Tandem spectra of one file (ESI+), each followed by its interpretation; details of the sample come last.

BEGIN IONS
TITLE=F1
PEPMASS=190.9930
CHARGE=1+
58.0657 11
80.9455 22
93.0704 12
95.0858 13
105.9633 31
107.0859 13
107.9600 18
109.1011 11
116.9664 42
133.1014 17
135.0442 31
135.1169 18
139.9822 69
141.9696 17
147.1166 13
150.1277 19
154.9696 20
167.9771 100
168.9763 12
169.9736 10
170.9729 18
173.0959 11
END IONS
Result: Likely inorganic or metal-containing ion. RT = 6.9 min

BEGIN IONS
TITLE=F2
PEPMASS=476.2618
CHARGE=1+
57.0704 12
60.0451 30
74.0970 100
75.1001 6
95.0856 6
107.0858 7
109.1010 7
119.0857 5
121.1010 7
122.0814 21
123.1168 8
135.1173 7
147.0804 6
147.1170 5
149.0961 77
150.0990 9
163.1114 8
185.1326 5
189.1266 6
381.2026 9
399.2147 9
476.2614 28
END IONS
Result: Tentative composition C24H39NNaO7+. This ion alone may not settle the call. RT = 6.9 min.
Peak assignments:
  m/z 476.2614 C24H39NNaO7+ (precursor)
  m/z 399.2147 C22H32NaO5+ (loss of C2H7NO2)
  m/z 189.1266 C13H17O+
  m/z 185.1326 C14H17+
  m/z 163.1114 C11H15O+
  m/z 149.0961 C10H13O+
  m/z 147.0804 C10H11O+
  m/z 123.1168 C9H15+
  m/z 122.0814 C4H12NO3+
  m/z 119.0857 C9H11+
  m/z 109.1010 C8H13+
  m/z 107.0858 C8H11+
  m/z 95.0856 C7H11+
  m/z 74.0970 C4H12N+
  m/z 60.0451 C2H6NO+
  m/z 57.0704 C4H9+

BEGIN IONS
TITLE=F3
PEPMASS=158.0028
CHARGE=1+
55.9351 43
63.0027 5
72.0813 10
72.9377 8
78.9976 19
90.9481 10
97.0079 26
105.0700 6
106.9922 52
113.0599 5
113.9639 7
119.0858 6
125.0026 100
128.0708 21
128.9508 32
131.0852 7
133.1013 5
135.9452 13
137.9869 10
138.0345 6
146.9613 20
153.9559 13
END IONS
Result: No confident formula. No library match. RT = 7.0 min

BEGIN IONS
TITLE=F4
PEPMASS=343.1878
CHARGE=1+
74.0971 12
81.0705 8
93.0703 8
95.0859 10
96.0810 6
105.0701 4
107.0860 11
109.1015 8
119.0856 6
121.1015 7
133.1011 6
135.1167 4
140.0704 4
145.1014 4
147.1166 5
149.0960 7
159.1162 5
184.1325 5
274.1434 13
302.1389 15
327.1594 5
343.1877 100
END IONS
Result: Likely formula C19H28O4 ([M+Na]+, ion C19H28NaO4+). This ion alone may not settle the call. RT = 7.0 min.
Peak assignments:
  m/z 343.1877 C19H28NaO4+ (precursor)
  m/z 149.0960 C10H13O+
  m/z 119.0856 C9H11+
  m/z 109.1015 C8H13+
  m/z 107.0860 C8H11+
  m/z 105.0701 C8H9+
  m/z 95.0859 C7H11+
  m/z 93.0703 C7H9+
  m/z 81.0705 C6H9+

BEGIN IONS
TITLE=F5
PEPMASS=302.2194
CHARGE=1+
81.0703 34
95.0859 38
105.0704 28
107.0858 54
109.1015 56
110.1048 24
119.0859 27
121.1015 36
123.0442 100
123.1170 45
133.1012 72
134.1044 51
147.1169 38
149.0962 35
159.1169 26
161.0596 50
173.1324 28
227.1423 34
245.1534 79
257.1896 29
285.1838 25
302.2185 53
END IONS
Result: Ion formula C20H29O2+; adduct and structure open. The selected precursor is its M+1 isotope peak. RT = 7.0 min

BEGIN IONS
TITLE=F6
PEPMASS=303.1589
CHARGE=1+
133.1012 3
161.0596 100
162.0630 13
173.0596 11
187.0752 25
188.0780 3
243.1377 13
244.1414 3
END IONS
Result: Likely formula C18H22O4 ([M+H]+, ion C18H23O4+). RT = 7.0 min.
Peak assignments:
  m/z 243.1377 C16H19O2+ (loss of C2H4O2)
  m/z 187.0752 C12H11O2+
  m/z 173.0596 C11H9O2+
  m/z 161.0596 C10H9O2+
Possible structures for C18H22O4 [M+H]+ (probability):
  COC(=O)C1(C)CCCC2(C)c3ccc(O)cc3C(=O)CC12 10%
  COC(=O)C1(C)CCCC2(C)c3cc(O)c(O)cc3C=CC12 8%
  COC(=O)C1(C)CCCC2(C)c3cc(O)ccc3C(=O)CC12 (in silico) 3%
  not listed 79%

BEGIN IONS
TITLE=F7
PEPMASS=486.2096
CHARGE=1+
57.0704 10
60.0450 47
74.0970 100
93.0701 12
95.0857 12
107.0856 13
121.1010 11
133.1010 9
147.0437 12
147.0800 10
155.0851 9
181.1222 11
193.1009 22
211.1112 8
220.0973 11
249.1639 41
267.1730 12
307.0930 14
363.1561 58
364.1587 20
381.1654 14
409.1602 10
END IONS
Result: Fragments with one fitting formula: 155.0851 C12H11+, 107.0856 C8H11+, 95.0857 C7H11+, 93.0701 C7H9+. No confident formula. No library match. RT = 7.0 min

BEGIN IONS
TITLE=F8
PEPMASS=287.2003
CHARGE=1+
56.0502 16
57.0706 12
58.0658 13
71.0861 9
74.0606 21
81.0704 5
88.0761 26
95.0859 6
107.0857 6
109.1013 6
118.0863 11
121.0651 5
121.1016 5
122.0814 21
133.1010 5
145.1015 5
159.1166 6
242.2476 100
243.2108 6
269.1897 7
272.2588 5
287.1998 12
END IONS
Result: Ion formula C19H27O2+; adduct and structure open. This scan alone may not settle the call. Some main peaks are unassigned, so the spectrum may be mixed. RT = 7.0 min

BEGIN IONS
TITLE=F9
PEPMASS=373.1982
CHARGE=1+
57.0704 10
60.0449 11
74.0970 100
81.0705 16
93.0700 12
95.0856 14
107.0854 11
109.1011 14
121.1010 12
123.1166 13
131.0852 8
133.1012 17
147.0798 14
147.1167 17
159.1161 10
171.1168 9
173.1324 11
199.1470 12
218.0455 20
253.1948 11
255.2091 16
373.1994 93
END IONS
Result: Likely formula C20H30O5 ([M+Na]+, ion C20H30NaO5+). RT = 7.0 min.
Peak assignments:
  m/z 373.1994 C20H30NaO5+ (precursor)
  m/z 253.1948 C19H25+
  m/z 147.0798 C10H11O+
  m/z 123.1166 C9H15+
  m/z 109.1011 C8H13+
  m/z 107.0854 C8H11+
  m/z 95.0856 C7H11+
  m/z 93.0700 C7H9+
  m/z 81.0705 C6H9+
  m/z 57.0704 C4H9+

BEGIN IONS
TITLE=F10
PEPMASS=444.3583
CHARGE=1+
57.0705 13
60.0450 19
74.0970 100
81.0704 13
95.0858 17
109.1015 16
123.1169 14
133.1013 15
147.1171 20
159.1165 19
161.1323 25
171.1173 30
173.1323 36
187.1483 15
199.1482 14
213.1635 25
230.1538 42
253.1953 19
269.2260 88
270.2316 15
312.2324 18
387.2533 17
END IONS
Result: Fragments with one fitting formula: 161.1323 C12H17+, 123.1169 C9H15+, 109.1015 C8H13+, 95.0858 C7H11+, 81.0704 C6H9+. No confident formula. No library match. RT = 7.1 min

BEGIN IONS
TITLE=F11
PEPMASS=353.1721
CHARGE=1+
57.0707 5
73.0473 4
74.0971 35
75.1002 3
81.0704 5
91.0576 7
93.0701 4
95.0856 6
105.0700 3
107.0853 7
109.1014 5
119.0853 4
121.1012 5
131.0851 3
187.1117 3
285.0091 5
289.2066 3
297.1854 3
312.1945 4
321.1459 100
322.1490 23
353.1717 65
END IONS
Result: Likely formula C20H26O4 ([M+Na]+, ion C20H26NaO4+). RT = 7.1 min.
Peak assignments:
  m/z 353.1717 C20H26NaO4+ (precursor)
  m/z 321.1459 C19H22NaO3+ (loss of CH4O)
  m/z 109.1014 C8H13+
  m/z 107.0853 C8H11+
  m/z 95.0856 C7H11+
  m/z 81.0704 C6H9+
  m/z 57.0707 C4H9+

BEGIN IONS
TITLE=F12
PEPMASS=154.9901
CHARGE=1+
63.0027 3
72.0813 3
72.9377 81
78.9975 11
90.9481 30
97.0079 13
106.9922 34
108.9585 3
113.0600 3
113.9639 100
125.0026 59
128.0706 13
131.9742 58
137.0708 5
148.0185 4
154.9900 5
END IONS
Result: Likely iron adduct ion: FeC4H7N2O+. RT = 7.1 min

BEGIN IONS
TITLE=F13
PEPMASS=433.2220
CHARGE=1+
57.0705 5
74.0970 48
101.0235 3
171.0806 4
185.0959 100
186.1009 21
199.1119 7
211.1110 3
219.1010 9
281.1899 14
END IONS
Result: Likely formula C24H32O7 ([M+H]+, ion C24H33O7+). RT = 7.1 min.
Peak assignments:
  m/z 281.1899 C20H25O+
  m/z 219.1010 C13H15O3+
  m/z 199.1119 C14H15O+
  m/z 185.0959 C13H13O+
  m/z 57.0705 C4H9+

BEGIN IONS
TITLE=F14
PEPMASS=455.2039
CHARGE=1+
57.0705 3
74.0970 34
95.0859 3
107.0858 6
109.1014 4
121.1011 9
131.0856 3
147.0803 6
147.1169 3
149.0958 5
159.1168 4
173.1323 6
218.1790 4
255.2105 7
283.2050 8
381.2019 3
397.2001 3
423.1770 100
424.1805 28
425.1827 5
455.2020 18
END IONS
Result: Tentative composition C24H32NaO7+. RT = 7.1 min.
Peak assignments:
  m/z 455.2020 C24H32NaO7+ (precursor)
  m/z 423.1770 C23H28NaO6+ (loss of CH4O)
  m/z 283.2050 C20H27O+
  m/z 255.2105 C19H27+
  m/z 149.0958 C10H13O+
  m/z 147.0803 C10H11O+
  m/z 107.0858 C8H11+

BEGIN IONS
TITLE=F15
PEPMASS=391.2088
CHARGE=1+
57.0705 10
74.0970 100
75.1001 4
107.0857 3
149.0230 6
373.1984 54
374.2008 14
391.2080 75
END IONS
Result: Likely formula C20H32O6 ([M+Na]+, ion C20H32NaO6+). RT = 7.1 min

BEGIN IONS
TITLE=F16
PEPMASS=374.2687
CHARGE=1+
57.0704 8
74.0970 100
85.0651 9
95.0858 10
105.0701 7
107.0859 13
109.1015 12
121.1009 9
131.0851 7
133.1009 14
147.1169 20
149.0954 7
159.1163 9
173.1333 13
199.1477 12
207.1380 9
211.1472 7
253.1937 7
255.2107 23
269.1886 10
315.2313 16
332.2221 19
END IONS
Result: Likely formula C23H35NO3 ([M+H]+, ion C23H36NO3+). RT = 7.1 min.
Peak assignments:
  m/z 332.2221 C20H30NO3+ (loss of C3H6)
  m/z 315.2313 C21H31O2+ (loss of C2H5NO)
  m/z 255.2107 C19H27+
  m/z 207.1380 C13H19O2+
  m/z 199.1477 C15H19+
  m/z 149.0954 C10H13O+
  m/z 109.1015 C8H13+
  m/z 107.0859 C8H11+
  m/z 105.0701 C8H9+
  m/z 95.0858 C7H11+
  m/z 85.0651 C5H9O+
  m/z 74.0970 C4H12N+
  m/z 57.0704 C4H9+

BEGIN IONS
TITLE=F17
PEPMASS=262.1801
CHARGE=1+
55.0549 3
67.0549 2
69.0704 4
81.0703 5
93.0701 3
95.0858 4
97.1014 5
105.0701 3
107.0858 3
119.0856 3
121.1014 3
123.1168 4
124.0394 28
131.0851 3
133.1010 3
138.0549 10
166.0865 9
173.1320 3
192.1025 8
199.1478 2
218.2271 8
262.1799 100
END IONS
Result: Likely formula C16H23NO2 ([M+H]+, ion C16H24NO2+). RT = 7.1 min.
Peak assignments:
  m/z 262.1799 C16H24NO2+ (precursor)
  m/z 199.1478 C15H19+ (loss of CH5NO2)
  m/z 192.1025 C11H14NO2+ (loss of C5H10)
  m/z 166.0865 C9H12NO2+ (loss of C7H12)
  m/z 138.0549 C7H8NO2+
  m/z 124.0394 C6H6NO2+
  m/z 123.1168 C9H15+
  m/z 119.0856 C9H11+
  m/z 107.0858 C8H11+
  m/z 105.0701 C8H9+
  m/z 97.1014 C7H13+
  m/z 95.0858 C7H11+
  m/z 93.0701 C7H9+
  m/z 81.0703 C6H9+
  m/z 69.0704 C5H9+
  m/z 67.0549 C5H7+
  m/z 55.0549 C4H7+
Possible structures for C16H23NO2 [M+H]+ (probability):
  deoxy-PF1140, CC1CC(C)C2c3c(ccnc3O)OC(C)C2(C)C1 6%
  C=CC1(C)CC(C)CC(C)C1c1c(O)cc[nH]c1=O 6%
  not listed 88%

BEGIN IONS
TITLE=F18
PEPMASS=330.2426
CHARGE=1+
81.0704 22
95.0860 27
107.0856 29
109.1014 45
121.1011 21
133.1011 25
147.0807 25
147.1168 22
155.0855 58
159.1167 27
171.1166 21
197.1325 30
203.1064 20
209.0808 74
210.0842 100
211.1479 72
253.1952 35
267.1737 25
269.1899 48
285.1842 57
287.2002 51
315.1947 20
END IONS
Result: Tentative composition C21H32NO2+. RT = 7.1 min.
Peak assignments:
  m/z 287.2002 C19H27O2+ (loss of C2H5N)
  m/z 285.1842 C19H25O2+ (loss of C2H7N)
  m/z 269.1899 C19H25O+ (loss of C2H7NO)
  m/z 267.1737 C19H23O+ (loss of C2H9NO)
  m/z 253.1952 C19H25+ (loss of C2H7NO2)
  m/z 211.1479 C16H19+
  m/z 203.1064 C13H15O2+
  m/z 197.1325 C15H17+
  m/z 155.0855 C12H11+
  m/z 147.0807 C10H11O+
  m/z 109.1014 C8H13+
  m/z 107.0856 C8H11+
  m/z 95.0860 C7H11+
  m/z 81.0704 C6H9+

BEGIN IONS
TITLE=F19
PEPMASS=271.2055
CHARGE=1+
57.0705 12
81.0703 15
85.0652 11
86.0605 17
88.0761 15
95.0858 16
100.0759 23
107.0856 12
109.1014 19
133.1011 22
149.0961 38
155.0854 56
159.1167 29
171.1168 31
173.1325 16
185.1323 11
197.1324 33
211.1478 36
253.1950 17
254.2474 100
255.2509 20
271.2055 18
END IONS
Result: Tentative composition C19H27O+. RT = 7.1 min.
Peak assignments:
  m/z 271.2055 C19H27O+ (precursor)
  m/z 253.1950 C19H25+ (loss of H2O)
  m/z 211.1478 C16H19+ (loss of C3H8O)
  m/z 197.1324 C15H17+ (loss of C4H10O)
  m/z 185.1323 C14H17+ (loss of C5H10O)
  m/z 155.0854 C12H11+
  m/z 149.0961 C10H13O+
  m/z 109.1014 C8H13+
  m/z 107.0856 C8H11+
  m/z 95.0858 C7H11+
  m/z 85.0652 C5H9O+
  m/z 81.0703 C6H9+
  m/z 57.0705 C4H9+

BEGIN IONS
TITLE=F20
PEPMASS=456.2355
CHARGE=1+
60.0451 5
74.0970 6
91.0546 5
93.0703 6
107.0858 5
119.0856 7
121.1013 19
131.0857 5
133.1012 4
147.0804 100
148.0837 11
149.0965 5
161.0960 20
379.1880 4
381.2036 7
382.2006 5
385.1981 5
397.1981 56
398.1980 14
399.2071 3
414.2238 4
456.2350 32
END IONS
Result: Fragments with one fitting formula: 119.0856 C9H11+, 93.0703 C7H9+, 91.0546 C7H7+. Candidate ion formulas, none certain: C19H39NO9P+ (score 0.32, explains 76%); C24H35NNaO6+ (score 0.16, explains 79%); C21H39KNO7+ (score 0.08, explains 76%). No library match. RT = 7.1 min

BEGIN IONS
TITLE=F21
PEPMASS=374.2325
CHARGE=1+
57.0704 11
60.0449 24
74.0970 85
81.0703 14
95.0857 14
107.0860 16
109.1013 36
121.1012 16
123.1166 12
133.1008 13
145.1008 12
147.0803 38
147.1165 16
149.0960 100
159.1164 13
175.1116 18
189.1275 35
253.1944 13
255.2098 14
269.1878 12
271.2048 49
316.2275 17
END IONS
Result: Likely formula C22H31NO4 ([M+H]+, ion C22H32NO4+). RT = 7.1 min.
Peak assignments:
  m/z 316.2275 C20H30NO2+ (loss of C2H2O2)
  m/z 271.2048 C19H27O+
  m/z 253.1944 C19H25+
  m/z 189.1275 C13H17O+
  m/z 175.1116 C12H15O+
  m/z 149.0960 C10H13O+
  m/z 147.0803 C10H11O+
  m/z 123.1166 C9H15+
  m/z 109.1013 C8H13+
  m/z 107.0860 C8H11+
  m/z 95.0857 C7H11+
  m/z 81.0703 C6H9+
  m/z 74.0970 C4H12N+
  m/z 60.0449 C2H6NO+
  m/z 57.0704 C4H9+

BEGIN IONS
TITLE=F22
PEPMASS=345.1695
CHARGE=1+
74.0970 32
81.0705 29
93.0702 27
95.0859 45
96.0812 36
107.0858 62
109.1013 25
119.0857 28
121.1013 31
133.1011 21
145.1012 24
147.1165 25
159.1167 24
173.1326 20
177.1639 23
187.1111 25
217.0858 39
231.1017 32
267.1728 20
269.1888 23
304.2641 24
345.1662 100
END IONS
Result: Fragments with one fitting formula: 119.0857 C9H11+, 109.1013 C8H13+, 107.0858 C8H11+, 96.0812 C6H10N+, 95.0859 C7H11+, 93.0702 C7H9+. No confident formula. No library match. RT = 7.2 min

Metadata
Source given for the study: environmental samples
MS platform: Q Exactive HF
Preparation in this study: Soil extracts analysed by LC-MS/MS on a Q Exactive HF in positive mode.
Setting: forest
Method: positive mode LC-MS/MS, Q Exactive HF
Material: forest soil
Dataset: Tuebingen Forest Soil Meta-Metabolome
Accession: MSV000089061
